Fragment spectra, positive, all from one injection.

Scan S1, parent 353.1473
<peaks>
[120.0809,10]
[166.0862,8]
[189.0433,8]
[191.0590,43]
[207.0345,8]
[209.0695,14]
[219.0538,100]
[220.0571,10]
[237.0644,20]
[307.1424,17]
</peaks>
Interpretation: Losses from the precursor: CH2O2 to 307.1424. Low-mass fragments fit 120.0809 C8H10N+. No confident formula. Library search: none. Eluted at 39 s.

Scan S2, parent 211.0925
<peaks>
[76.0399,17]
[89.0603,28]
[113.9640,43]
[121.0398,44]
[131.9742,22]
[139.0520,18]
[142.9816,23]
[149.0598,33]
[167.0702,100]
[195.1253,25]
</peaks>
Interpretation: Low-mass fragments fit 76.0399 C2H6NO2+. No confident formula. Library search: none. Eluted at 39 s.

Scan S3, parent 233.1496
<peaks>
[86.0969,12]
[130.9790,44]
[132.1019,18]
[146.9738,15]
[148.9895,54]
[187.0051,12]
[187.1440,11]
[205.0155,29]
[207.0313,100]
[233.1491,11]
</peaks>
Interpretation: Losses from the precursor: CH2O2 to 187.1440. Composition C10H21N2O4+; not identified further. A better scan would help confirm this. Much of the strong signal is not assigned to this ion. Eluted at 39 s.

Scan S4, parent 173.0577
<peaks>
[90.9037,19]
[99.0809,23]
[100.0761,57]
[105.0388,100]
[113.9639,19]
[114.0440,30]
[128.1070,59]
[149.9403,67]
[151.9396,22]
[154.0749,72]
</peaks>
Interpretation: No confident formula. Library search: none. Eluted at 40 s.

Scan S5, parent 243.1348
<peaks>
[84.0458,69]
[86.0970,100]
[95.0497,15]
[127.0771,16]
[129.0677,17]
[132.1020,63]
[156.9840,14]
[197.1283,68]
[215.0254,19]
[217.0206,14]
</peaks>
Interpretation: Likely formula C11H18N2O4 ([M+H]+, ion C11H19N2O4+). A better scan would help confirm this. Eluted at 40 s.
Structure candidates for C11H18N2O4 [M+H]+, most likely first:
- Pyroglutamylleucine, CC(C)CC(NC(=O)C1CCC(=O)N1)C(=O)O, p=11%
- CC(C)CC1NC(=O)C(CCC(=O)O)NC1=O, p=3%
- something else, p=86%

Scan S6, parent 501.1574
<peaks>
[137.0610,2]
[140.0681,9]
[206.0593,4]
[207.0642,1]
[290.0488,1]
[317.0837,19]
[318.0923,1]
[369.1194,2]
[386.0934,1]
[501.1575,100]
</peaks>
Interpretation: Likely formula C20H30O13 ([M+Na]+, ion C20H30NaO13+). A better scan would help confirm this. Eluted at 40 s.

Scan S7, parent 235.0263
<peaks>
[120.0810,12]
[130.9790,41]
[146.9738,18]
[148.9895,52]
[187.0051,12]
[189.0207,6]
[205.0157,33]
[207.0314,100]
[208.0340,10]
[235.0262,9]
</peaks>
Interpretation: Reads as iron adduct ion (FeC7H15O5+). Eluted at 40 s.

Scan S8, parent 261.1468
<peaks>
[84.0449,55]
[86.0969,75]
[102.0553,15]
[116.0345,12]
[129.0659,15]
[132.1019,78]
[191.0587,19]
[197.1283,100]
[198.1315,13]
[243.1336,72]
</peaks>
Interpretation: Low-mass fragments fit 102.0553 C4H8NO2+, 86.0969 C5H12N+, 84.0449 C4H6NO+. Commonly read as 86.0969 (leucine or isoleucine immonium), 84.0449 (glutamate or glutamine fragment), though other structures fit. No confident formula. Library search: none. Eluted at 40 s.

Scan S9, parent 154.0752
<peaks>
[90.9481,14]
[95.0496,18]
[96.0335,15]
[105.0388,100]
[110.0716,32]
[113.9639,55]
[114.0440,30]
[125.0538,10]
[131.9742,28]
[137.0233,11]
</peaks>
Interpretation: Low-mass fragments fit 95.0496 C6H7O+. No confident formula. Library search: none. Eluted at 41 s.

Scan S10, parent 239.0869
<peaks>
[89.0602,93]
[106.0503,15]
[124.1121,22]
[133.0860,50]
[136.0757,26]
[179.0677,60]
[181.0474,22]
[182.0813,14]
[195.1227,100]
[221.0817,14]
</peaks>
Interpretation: Low-mass fragments fit 124.1121 C8H14N+, 106.0503 C3H8NO3+. No confident formula. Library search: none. Eluted at 41 s.

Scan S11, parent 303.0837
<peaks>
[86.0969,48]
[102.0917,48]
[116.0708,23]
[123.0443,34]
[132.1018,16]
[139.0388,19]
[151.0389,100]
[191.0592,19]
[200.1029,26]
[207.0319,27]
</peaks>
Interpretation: Low-mass fragments fit 123.0443 C7H7O2+, 102.0917 C5H12NO+, 86.0969 C5H12N+. Commonly read as 86.0969 (leucine or isoleucine immonium), though other structures fit. No confident formula. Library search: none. Eluted at 41 s.

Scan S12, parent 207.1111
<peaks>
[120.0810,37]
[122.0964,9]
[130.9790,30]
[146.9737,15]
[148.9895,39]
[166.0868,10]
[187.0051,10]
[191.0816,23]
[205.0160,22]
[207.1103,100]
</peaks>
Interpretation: Ion formula probably C9H16N2NaO2+. Another ion of the same compound would help confirm this. Eluted at 42 s.

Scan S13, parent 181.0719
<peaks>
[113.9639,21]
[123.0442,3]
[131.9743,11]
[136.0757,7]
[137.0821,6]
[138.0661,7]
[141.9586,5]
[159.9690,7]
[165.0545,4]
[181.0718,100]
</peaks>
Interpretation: Losses from the precursor: HNCO to 138.0661, CO2 to 137.0821. Peaks explained: 138.0661 C6H8N3O+, 137.0821 C6H9N4+. Composition C7H9N4O2+; not identified further. Eluted at 43 s.

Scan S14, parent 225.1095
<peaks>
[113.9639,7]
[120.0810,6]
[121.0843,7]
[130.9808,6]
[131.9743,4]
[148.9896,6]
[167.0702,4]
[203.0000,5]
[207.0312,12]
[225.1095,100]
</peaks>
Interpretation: Low-mass fragments fit 120.0810 C8H10N+. Commonly read as 120.0810 (phenylalanine immonium), though other structures fit. No confident formula. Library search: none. Eluted at 43 s.

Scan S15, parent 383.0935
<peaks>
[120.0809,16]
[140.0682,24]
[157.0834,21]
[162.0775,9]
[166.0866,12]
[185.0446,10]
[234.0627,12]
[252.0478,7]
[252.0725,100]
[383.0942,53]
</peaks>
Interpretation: Low-mass fragments fit 162.0775 C7H8N5+, 120.0809 C8H10N+. Commonly read as 120.0809 (phenylalanine immonium), though other structures fit. No confident formula. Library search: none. Eluted at 43 s.

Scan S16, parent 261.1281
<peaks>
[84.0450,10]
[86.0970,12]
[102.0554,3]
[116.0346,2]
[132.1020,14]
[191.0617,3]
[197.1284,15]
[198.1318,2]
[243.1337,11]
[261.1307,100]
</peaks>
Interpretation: Low-mass fragments fit 132.1020 C6H14NO2+, 86.0970 C5H12N+, 84.0450 C4H6NO+. Commonly read as 86.0970 (leucine or isoleucine immonium), 84.0450 (glutamate or glutamine fragment), though other structures fit. No confident formula. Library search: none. Eluted at 44 s.

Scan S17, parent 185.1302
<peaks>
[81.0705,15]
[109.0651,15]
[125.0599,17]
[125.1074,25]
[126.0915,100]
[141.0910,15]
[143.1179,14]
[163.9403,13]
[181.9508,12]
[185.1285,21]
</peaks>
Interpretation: Low-mass fragments fit 126.0915 C7H12NO+, 125.1074 C7H13N2+, 125.0599 C7H9O2+. No confident formula. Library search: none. Eluted at 44 s.

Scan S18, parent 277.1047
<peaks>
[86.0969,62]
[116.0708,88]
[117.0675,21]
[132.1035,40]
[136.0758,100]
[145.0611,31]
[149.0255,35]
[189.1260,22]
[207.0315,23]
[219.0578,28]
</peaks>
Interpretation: Low-mass fragments fit 136.0758 C8H10NO+, 116.0708 C5H10NO2+, 86.0969 C5H12N+. Commonly read as 136.0758 (tyrosine immonium), 86.0969 (leucine or isoleucine immonium), though other structures fit. No confident formula. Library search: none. Eluted at 45 s.

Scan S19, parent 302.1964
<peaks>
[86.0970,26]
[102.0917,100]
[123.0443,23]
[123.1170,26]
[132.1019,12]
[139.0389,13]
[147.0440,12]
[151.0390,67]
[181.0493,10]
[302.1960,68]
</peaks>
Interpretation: [M+H]+ of C15H27NO5; best candidate, uncertain: CC1(C)CC(OC(=O)CCC(=O)O)CC(C)(C)N1CCO. Eluted at 46 s.
Structure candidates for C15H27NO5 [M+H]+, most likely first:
- CC1(C)CC(OC(=O)CCC(=O)O)CC(C)(C)N1CCO, p=69%
- something else, p=31%

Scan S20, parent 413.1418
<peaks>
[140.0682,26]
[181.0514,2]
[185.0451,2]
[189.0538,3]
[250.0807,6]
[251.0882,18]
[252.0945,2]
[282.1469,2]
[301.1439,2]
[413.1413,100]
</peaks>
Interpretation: Losses from the precursor: C6H10O5 to 251.0882. Likely formula C17H26O10 ([M+Na]+, ion C17H26NaO10+). Eluted at 50 s.

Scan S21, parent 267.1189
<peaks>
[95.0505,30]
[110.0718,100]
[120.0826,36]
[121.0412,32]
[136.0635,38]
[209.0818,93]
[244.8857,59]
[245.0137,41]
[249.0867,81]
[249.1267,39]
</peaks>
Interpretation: No confident formula. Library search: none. Eluted at 50 s.

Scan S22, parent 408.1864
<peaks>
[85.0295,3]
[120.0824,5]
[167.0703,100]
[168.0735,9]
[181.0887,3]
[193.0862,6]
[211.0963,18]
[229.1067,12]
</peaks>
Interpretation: Fragments: 229.1067 C11H17O5+, 211.0963 C11H15O4+, 193.0862 C11H13O3+, 167.0703 C9H11O3+. Tentatively COc1cc(CC(O)CO)cc(OC)c1OC1OC(CO)C(O)C(O)C1O or a related isomer (C17H26O10, [M+NH4]+). Eluted at 52 s.
Structure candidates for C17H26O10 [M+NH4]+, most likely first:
- COc1cc(CC(O)CO)cc(OC)c1OC1OC(CO)C(O)C(O)C1O, p=53%
- Todatriol glucoside, COc1cc(CC(O)COC2OC(CO)C(O)C(O)C2O)cc(O)c1OC, p=10%
- COc1cc(CC(O)COC2OC(CO)C(O)C(O)C2O)cc(OC)c1O, p=6%
- something else, p=31%

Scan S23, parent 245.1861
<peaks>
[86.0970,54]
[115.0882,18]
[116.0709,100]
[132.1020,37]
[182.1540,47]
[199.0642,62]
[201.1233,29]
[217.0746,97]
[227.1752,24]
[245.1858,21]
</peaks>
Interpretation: Losses from the precursor: H2O to 227.1752. Main product ions: 227.1752 C12H23N2O2+, 201.1233 C9H17N2O3+, 182.1540 C11H20NO+, 132.1020 C6H14NO2+, 116.0709 C5H10NO2+, 86.0970 C5H12N+. Likely formula C12H24N2O3 ([M+H]+, ion C12H25N2O3+). Likely class: Carboxylic acids and derivatives. Eluted at 52 s.

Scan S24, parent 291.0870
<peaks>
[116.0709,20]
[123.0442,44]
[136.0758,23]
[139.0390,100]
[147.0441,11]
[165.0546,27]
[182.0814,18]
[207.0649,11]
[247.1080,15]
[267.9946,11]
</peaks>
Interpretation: Main product ions: 165.0546 C9H9O3+, 147.0441 C9H7O2+, 139.0390 C7H7O3+, 123.0442 C7H7O2+. [M+H]+ of C15H14O6; best candidate, uncertain: epicatechin, Oc1cc(O)c2c(c1)OC(c1ccc(O)c(O)c1)C(O)C2. Eluted at 53 s.
Structure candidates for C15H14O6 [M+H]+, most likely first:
- epicatechin, Oc1cc(O)c2c(c1)OC(c1ccc(O)c(O)c1)C(O)C2, p=59%
- Oc1cc(O)c(CC2OC2c2ccc(O)c(O)c2)c(O)c1, p=3%
- 2-(2,3-dihydroxyphenyl)-3,4-dihydro-2H-chromene-3,5,7-triol, Oc1cc(O)c2c(c1)OC(c1cccc(O)c1O)C(O)C2, p=3%
- something else, p=35%

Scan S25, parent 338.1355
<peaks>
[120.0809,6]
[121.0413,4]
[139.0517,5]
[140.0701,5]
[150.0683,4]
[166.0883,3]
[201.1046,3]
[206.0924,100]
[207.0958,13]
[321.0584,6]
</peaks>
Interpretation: Losses from the precursor: C5H8O4 to 206.0924. Low-mass fragments fit 120.0809 C8H10N+. No confident formula. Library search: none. Eluted at 53 s.

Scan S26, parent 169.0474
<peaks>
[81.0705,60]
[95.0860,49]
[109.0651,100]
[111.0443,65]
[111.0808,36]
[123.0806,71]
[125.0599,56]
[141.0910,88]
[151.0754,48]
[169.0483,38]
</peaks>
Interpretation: Ion formula probably C6H10NaO4+. A better scan would help confirm this. Much of the strong signal is not assigned to this ion. Eluted at 54 s.

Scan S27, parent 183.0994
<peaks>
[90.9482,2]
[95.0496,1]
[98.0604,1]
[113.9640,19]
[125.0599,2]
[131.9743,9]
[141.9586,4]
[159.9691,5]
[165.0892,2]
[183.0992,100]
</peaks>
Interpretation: Losses from the precursor: H2O to 165.0892. Ion formula probably C6H11N6O+. A better scan would help confirm this. Eluted at 54 s.

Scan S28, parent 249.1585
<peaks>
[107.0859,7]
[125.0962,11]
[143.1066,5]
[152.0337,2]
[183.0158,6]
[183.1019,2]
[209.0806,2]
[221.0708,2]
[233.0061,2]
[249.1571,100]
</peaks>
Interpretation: Low-mass fragments fit 125.0962 C8H13O+, 107.0859 C8H11+. No confident formula. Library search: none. Eluted at 56 s.

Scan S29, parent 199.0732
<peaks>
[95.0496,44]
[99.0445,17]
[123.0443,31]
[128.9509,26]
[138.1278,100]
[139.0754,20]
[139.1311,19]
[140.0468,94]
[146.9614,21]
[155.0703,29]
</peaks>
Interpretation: Ion formula probably C11H12NaO2+. Another ion of the same compound would help confirm this. Much of the strong signal is not assigned to this ion. Eluted at 56 s.

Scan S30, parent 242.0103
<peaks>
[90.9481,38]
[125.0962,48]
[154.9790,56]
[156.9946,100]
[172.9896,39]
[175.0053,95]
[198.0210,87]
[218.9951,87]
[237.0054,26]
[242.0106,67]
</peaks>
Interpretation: Reads as iron adduct ion (FeC8H12NO4+). Eluted at 57 s.

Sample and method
Organism or sample type: Homo sapiens
Acquired on: Q Exactive
Preparation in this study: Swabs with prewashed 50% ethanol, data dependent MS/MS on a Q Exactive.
Extract: 50% ethanol swab
Material: skin or object surface swab
Study: MS Group 4 Person 4.1 through 4.4
Accession: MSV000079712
